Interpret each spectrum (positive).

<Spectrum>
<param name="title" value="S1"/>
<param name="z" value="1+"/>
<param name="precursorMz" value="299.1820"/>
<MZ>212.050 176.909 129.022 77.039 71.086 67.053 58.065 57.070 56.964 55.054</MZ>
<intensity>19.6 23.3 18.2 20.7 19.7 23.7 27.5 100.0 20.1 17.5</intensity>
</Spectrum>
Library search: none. No formula scored well. By mass alone: 77.039 C6H5+, 71.086 C5H11+, 67.053 C5H7+, 58.065 C3H8N+, 57.070 C4H9+, 55.054 C4H7+. Retention time: 486 s.

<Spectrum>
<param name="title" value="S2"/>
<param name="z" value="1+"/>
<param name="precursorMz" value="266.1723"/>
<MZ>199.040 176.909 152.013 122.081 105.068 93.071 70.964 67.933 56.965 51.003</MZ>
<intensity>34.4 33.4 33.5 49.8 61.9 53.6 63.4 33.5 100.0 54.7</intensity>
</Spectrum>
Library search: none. No formula scored well. By mass alone: 122.081 C4H12NO3+. Retention time: 403 s.

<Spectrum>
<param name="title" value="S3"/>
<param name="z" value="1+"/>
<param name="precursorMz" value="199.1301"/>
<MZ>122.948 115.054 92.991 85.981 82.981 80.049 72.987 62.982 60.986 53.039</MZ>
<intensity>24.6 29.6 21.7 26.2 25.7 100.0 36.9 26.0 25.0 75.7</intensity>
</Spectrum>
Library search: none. No formula scored well. Retention time: 282 s.

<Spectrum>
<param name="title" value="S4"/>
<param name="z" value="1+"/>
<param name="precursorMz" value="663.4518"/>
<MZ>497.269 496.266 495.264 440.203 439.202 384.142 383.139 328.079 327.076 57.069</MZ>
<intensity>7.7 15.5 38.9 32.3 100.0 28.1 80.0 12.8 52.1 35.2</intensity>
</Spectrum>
Likely Tris(2,4-di-tert-butylphenyl)phosphate, CC(C)(C)c1ccc(OP(=O)(Oc2ccc(C(C)(C)C)cc2C(C)(C)C)Oc2ccc(C(C)(C)C)cc2C(C)(C)C)c(C(C)(C)C)c1 or a close isomer (C42H63O4P, [M+H]+). Class: Organic phosphoric acids and derivatives. Confidence 0.75. Retention time: 317 s.
Fragment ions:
- 495.264 C30H40O4P+
- 439.202 C26H32O4P+
- 383.139 C22H24O4P+
- 327.076 C18H16O4P+
- 57.069 C4H9+
Ranked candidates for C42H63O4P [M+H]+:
- Tris(2,4-di-tert-butylphenyl)phosphate, CC(C)(C)c1ccc(OP(=O)(Oc2ccc(C(C)(C)C)cc2C(C)(C)C)Oc2ccc(C(C)(C)C)cc2C(C)(C)C)c(C(C)(C)C)c1 0.40
- tris(3,5-ditert-butylphenyl) phosphate, CC(C)(C)c1cc(OP(=O)(Oc2cc(C(C)(C)C)cc(C(C)(C)C)c2)Oc2cc(C(C)(C)C)cc(C(C)(C)C)c2)cc(C(C)(C)C)c1 0.03
- not listed 0.57

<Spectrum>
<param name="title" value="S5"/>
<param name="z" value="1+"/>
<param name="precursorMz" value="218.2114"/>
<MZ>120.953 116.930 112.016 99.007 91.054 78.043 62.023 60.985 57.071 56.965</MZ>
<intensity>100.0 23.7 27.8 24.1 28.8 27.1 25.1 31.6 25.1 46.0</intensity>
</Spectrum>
Best ion formula, uncertain: C12H28NO2+. Some main peaks are unassigned, so the spectrum may be mixed. Retention time: 279 s.

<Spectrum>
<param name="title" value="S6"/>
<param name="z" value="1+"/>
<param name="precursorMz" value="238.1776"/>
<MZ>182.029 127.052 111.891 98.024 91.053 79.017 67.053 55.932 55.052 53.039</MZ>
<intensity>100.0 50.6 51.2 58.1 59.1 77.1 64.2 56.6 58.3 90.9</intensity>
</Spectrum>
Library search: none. No formula scored well. By mass alone: 67.053 C5H7+. Retention time: 362 s.

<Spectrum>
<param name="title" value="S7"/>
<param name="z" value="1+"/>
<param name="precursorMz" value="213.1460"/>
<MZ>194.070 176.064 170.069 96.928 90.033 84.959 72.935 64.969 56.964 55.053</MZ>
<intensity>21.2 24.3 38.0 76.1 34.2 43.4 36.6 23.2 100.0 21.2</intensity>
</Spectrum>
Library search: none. No formula scored well. Retention time: 359 s.

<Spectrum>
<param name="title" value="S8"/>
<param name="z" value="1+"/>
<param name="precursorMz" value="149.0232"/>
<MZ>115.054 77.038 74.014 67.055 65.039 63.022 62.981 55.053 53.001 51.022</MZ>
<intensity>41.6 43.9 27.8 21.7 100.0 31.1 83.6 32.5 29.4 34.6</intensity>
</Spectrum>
Ion formula C8H5O3+; adduct and structure open. Some main peaks are unassigned, so the spectrum may be mixed. Retention time: 443 s.

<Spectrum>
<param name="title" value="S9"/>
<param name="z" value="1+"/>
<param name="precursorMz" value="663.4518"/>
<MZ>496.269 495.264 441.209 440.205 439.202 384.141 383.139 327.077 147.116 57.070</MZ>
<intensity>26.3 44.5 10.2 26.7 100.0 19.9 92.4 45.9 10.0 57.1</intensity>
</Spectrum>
Likely Tris(2,4-di-tert-butylphenyl)phosphate, CC(C)(C)c1ccc(OP(=O)(Oc2ccc(C(C)(C)C)cc2C(C)(C)C)Oc2ccc(C(C)(C)C)cc2C(C)(C)C)c(C(C)(C)C)c1 or a close isomer (C42H63O4P, [M+H]+). Class: Organic phosphoric acids and derivatives. Confidence 0.75. Retention time: 452 s.
Fragment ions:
- 495.264 C30H40O4P+
- 439.202 C26H32O4P+
- 383.139 C22H24O4P+
- 327.077 C18H16O4P+
- 147.116 C11H15+
- 57.070 C4H9+
Ranked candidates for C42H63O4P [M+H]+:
- Tris(2,4-di-tert-butylphenyl)phosphate, CC(C)(C)c1ccc(OP(=O)(Oc2ccc(C(C)(C)C)cc2C(C)(C)C)Oc2ccc(C(C)(C)C)cc2C(C)(C)C)c(C(C)(C)C)c1 0.40
- tris(3,5-ditert-butylphenyl) phosphate, CC(C)(C)c1cc(OP(=O)(Oc2cc(C(C)(C)C)cc(C(C)(C)C)c2)Oc2cc(C(C)(C)C)cc(C(C)(C)C)c2)cc(C(C)(C)C)c1 0.03
- not listed 0.57

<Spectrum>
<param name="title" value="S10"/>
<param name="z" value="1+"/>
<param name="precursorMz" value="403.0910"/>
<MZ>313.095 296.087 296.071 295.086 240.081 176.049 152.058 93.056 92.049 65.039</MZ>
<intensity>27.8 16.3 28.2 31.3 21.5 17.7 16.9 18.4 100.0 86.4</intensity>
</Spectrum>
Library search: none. No formula scored well. By mass alone: 92.049 C6H6N+, 65.039 C5H5+. Retention time: 289 s.

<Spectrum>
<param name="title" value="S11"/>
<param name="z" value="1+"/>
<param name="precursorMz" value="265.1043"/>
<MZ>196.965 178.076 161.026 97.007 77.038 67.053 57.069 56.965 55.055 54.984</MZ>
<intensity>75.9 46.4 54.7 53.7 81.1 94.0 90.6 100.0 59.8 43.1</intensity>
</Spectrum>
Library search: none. No formula scored well. By mass alone: 77.038 C6H5+. Retention time: 461 s.

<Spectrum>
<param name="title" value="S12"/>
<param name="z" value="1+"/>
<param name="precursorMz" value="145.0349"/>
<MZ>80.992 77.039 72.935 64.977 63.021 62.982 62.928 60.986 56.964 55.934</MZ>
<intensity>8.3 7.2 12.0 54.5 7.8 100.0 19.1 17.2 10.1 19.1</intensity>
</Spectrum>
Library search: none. No formula scored well. Retention time: 421 s.

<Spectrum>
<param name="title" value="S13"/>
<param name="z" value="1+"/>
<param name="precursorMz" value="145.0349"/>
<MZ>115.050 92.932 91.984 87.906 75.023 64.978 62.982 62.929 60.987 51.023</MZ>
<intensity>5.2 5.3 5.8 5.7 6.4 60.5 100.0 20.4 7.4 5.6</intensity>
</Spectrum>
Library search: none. No formula scored well. Retention time: 463 s.

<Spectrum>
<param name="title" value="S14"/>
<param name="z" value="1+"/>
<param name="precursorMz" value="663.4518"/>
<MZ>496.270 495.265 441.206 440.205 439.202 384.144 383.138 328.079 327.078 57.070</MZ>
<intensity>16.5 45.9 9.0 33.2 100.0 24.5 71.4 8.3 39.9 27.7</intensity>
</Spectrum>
Likely Tris(2,4-di-tert-butylphenyl)phosphate, CC(C)(C)c1ccc(OP(=O)(Oc2ccc(C(C)(C)C)cc2C(C)(C)C)Oc2ccc(C(C)(C)C)cc2C(C)(C)C)c(C(C)(C)C)c1 or a close isomer (C42H63O4P, [M+H]+). Class: Organic phosphoric acids and derivatives. Confidence 0.76. Retention time: 428 s.
Fragment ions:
- 495.265 C30H40O4P+
- 439.202 C26H32O4P+
- 383.138 C22H24O4P+
- 327.078 C18H16O4P+
- 57.070 C4H9+
Ranked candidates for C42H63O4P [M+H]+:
- Tris(2,4-di-tert-butylphenyl)phosphate, CC(C)(C)c1ccc(OP(=O)(Oc2ccc(C(C)(C)C)cc2C(C)(C)C)Oc2ccc(C(C)(C)C)cc2C(C)(C)C)c(C(C)(C)C)c1 0.40
- tris(3,5-ditert-butylphenyl) phosphate, CC(C)(C)c1cc(OP(=O)(Oc2cc(C(C)(C)C)cc(C(C)(C)C)c2)Oc2cc(C(C)(C)C)cc(C(C)(C)C)c2)cc(C(C)(C)C)c1 0.03
- not listed 0.57

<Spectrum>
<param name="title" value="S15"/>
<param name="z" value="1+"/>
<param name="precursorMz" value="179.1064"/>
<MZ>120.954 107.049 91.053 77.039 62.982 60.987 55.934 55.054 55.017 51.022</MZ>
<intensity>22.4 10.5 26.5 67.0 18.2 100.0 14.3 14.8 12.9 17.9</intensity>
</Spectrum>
C11H15O2+; most likely C11H14O2 as [M+H]+. No structure assigned. Some main peaks are unassigned, so the spectrum may be mixed. Retention time: 480 s.

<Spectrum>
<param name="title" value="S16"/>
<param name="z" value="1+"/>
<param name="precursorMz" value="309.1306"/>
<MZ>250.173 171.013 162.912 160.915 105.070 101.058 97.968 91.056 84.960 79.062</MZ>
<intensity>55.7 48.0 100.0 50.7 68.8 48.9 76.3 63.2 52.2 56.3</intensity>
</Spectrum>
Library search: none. No formula scored well. By mass alone: 105.070 C8H9+. Retention time: 485 s.

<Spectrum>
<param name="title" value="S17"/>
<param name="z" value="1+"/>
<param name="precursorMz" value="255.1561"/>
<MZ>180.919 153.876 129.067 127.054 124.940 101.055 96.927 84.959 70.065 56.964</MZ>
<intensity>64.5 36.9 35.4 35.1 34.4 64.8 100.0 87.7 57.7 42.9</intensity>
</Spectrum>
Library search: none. No formula scored well. Retention time: 337 s.

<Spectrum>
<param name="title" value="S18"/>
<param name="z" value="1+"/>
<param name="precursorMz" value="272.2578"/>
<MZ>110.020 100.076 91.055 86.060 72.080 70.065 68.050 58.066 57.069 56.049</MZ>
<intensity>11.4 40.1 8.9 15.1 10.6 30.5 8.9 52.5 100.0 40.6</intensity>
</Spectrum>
C16H34NO2+; most likely C16H33NO2 as [M+H]+. No structure assigned. Confidence 0.85. Retention time: 488 s.
Fragment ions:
- 100.076 C5H10NO+
- 91.055 C7H7+
- 86.060 C4H8NO+
- 72.080 C4H10N+
- 70.065 C4H8N+
- 68.050 C4H6N+
- 58.066 C3H8N+
- 57.069 C4H9+
- 56.049 C3H6N+
Ranked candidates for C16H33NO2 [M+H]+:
- delmopinol, CCCC(CCC)CCCC1COCCN1CCO 0.39
- 4-dodecyl-4-oxidomorpholin-4-ium, CCCCCCCCCCCC[N+]1([O-])CCOCC1 0.05
- not listed 0.56

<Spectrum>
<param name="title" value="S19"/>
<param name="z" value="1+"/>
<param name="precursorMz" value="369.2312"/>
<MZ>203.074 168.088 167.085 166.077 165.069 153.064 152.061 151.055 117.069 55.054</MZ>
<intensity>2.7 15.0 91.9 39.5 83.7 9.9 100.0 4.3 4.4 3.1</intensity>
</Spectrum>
[M+H]+ of C26H28N2, probably Cinnarizine, C(=Cc1ccccc1)CN1CCN(C(c2ccccc2)c2ccccc2)CC1. Class: Benzene and substituted derivatives. Confidence 0.80. Retention time: 491 s.
Fragment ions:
- 167.085 C13H11+ (piece *C(c1ccccc1)c1ccccc1)
- 166.077 C13H10+•
- 165.069 C13H9+
- 152.061 C12H8+•
- 151.055 C12H7+
- 117.069 C9H9+ (piece *CC=Cc1ccccc1)
Ranked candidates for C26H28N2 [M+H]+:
- Cinnarizine, C(=Cc1ccccc1)CN1CCN(C(c2ccccc2)c2ccccc2)CC1 0.80
- not listed 0.20

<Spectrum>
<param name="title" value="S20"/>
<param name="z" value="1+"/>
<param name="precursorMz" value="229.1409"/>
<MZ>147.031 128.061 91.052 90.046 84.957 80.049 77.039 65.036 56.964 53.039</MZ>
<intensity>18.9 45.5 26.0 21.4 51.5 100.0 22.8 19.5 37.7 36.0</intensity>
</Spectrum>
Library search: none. No formula scored well. By mass alone: 80.049 C5H6N+. Retention time: 273 s.

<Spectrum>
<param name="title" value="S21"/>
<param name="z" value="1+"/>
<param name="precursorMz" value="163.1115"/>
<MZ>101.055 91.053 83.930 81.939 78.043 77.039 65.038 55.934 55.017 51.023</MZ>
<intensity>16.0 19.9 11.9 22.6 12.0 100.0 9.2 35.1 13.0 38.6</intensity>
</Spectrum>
C11H15O+; most likely C11H14O as [M+H]+. No structure assigned. Confidence 0.82. Retention time: 417 s.
Fragment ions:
- 77.039 C6H5+ loss of C5H10O
- 65.038 C5H5+ loss of C6H10O
- 55.017 C3H3O+
- 51.023 C4H3+
Ranked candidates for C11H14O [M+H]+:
- 4,10-undecadiynal, C#CCCCCC#CCCC=O 0.13
- not listed 0.87

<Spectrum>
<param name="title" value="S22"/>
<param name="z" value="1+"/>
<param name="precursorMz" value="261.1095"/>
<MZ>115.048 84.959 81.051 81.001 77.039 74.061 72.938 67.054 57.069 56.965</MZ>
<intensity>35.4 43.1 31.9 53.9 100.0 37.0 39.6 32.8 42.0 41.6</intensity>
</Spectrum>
Best ion formula, uncertain: C13H18NaO4+. Some main peaks are unassigned, so the spectrum may be mixed. Retention time: 414 s.

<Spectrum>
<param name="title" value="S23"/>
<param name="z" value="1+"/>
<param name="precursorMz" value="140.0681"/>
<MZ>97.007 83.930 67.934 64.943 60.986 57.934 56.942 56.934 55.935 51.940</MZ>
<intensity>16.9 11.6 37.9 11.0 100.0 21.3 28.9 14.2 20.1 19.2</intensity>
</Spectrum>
Reads as inorganic or metal-containing ion. Confidence 0.80. Retention time: 341 s.

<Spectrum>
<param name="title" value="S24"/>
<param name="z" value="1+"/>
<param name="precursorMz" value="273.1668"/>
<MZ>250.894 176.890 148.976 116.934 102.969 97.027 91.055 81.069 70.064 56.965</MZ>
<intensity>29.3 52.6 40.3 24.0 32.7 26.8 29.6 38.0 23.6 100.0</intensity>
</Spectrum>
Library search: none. No formula scored well. By mass alone: 91.055 C7H7+, 81.069 C6H9+, 70.064 C4H8N+. Retention time: 298 s.

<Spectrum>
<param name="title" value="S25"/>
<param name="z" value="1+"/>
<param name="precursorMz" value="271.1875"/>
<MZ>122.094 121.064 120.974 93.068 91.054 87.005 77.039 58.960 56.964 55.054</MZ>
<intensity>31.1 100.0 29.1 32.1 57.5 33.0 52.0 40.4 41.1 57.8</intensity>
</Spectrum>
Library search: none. No formula scored well. By mass alone: 55.054 C4H7+. Retention time: 451 s.

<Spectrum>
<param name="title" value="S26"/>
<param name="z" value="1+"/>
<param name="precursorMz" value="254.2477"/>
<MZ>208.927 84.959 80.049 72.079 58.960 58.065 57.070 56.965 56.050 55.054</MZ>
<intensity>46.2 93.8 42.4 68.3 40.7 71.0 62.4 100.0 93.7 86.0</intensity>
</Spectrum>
Best ion formula, uncertain: C16H32NO+. Some main peaks are unassigned, so the spectrum may be mixed. Retention time: 489 s.

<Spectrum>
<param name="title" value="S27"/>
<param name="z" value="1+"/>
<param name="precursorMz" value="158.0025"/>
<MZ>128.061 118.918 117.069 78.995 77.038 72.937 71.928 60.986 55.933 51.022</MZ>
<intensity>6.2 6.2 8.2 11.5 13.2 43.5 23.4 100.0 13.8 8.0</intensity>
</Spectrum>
Reads as inorganic or metal-containing ion. Confidence 0.80. Retention time: 286 s.

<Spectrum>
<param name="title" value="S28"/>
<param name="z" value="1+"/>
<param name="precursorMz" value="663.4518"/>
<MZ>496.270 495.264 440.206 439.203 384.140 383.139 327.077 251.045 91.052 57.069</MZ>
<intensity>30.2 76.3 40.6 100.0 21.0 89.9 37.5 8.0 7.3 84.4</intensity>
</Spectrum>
Likely Tris(2,4-di-tert-butylphenyl)phosphate, CC(C)(C)c1ccc(OP(=O)(Oc2ccc(C(C)(C)C)cc2C(C)(C)C)Oc2ccc(C(C)(C)C)cc2C(C)(C)C)c(C(C)(C)C)c1 or a close isomer (C42H63O4P, [M+H]+). Class: Organic phosphoric acids and derivatives. Confidence 0.75. Retention time: 397 s.
Fragment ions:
- 495.264 C30H40O4P+
- 439.203 C26H32O4P+
- 383.139 C22H24O4P+
- 327.077 C18H16O4P+
- 57.069 C4H9+
Ranked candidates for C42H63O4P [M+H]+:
- Tris(2,4-di-tert-butylphenyl)phosphate, CC(C)(C)c1ccc(OP(=O)(Oc2ccc(C(C)(C)C)cc2C(C)(C)C)Oc2ccc(C(C)(C)C)cc2C(C)(C)C)c(C(C)(C)C)c1 0.40
- tris(3,5-ditert-butylphenyl) phosphate, CC(C)(C)c1cc(OP(=O)(Oc2cc(C(C)(C)C)cc(C(C)(C)C)c2)Oc2cc(C(C)(C)C)cc(C(C)(C)C)c2)cc(C(C)(C)C)c1 0.03
- not listed 0.57

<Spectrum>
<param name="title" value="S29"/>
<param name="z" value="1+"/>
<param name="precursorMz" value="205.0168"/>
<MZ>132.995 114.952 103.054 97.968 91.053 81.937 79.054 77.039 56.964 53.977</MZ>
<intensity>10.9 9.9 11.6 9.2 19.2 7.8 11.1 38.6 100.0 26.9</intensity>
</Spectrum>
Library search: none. No formula scored well. By mass alone: 79.054 C6H7+, 77.039 C6H5+. Retention time: 455 s.

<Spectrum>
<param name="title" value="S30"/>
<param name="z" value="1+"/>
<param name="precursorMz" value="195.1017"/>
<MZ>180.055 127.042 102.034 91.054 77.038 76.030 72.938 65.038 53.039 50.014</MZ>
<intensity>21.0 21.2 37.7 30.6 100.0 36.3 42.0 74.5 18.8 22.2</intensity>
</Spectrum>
C11H15O3+; most likely C11H14O3 as [M+H]+. No structure assigned. Confidence 0.81. Retention time: 460 s.
Fragment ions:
- 91.054 C7H7+
- 77.038 C6H5+
- 76.030 C6H4+•
- 65.038 C5H5+
- 53.039 C4H5+
- 50.014 C4H2+•
Ranked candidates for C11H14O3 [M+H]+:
- Anisyl propionate, CCC(=O)OCc1ccc(OC)cc1 0.24
- Ethyl 4-ethoxybenzoate, CCOC(=O)c1ccc(OCC)cc1 0.09
- not listed 0.67

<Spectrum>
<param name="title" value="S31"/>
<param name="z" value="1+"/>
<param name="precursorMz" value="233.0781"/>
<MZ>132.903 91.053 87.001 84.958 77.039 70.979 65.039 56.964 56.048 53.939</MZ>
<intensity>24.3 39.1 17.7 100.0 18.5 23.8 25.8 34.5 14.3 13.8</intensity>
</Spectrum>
Best ion formula, uncertain: C11H14NaO4+. A better scan would help confirm this. Some main peaks are unassigned, so the spectrum may be mixed. Retention time: 301 s.

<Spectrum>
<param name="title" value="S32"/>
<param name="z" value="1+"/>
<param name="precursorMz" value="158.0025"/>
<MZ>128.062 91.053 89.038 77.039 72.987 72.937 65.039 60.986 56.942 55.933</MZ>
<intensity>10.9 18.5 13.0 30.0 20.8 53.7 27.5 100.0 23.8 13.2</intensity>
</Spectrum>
Reads as inorganic or metal-containing ion. Confidence 0.80. Retention time: 363 s.

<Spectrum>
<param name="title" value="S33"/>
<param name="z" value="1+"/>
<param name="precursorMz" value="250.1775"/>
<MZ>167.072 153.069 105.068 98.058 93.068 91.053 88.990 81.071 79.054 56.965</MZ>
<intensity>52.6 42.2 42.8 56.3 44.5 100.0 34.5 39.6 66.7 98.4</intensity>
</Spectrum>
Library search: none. No formula scored well. By mass alone: 79.054 C6H7+. Retention time: 458 s.

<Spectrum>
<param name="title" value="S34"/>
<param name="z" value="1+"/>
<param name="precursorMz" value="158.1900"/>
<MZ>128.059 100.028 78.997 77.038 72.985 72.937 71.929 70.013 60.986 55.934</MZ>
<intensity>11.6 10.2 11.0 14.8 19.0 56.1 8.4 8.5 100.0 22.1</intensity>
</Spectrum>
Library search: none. No formula scored well. Retention time: 303 s.

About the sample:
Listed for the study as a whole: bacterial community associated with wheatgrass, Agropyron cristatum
Acquired on: Agilent iFunnel 6550 Q-ToF LC/MS System
Study design: Time-course study of the metabolic stability of control and wheatgrass-associated mixed microbial cultures.
Sample: material: mixed microbial culture
Data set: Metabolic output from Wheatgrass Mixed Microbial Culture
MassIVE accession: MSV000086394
